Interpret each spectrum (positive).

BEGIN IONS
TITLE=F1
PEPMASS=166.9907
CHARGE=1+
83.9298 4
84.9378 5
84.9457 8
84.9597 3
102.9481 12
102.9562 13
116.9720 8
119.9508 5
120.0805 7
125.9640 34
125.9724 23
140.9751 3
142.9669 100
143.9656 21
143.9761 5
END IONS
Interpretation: Likely inorganic or metal-containing ion. (p = 0.80). Retention time: 715 s.

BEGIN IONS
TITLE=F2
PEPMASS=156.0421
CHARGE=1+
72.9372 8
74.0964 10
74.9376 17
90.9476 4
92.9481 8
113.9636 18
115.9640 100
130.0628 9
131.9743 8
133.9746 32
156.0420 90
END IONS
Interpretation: Likely inorganic or metal-containing ion. (p = 0.80). Retention time: 716 s.

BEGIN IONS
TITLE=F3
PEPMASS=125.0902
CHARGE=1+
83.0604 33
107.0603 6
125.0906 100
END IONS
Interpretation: C6H10N3+; most likely C6H9N3 as [M+H]+. No structure assigned. The selected precursor is its M+1 isotope peak. (p = 0.92). Retention time: 717 s.

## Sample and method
Species named by the depositors: Mammalia
Instrument: Q Exactive
Preparation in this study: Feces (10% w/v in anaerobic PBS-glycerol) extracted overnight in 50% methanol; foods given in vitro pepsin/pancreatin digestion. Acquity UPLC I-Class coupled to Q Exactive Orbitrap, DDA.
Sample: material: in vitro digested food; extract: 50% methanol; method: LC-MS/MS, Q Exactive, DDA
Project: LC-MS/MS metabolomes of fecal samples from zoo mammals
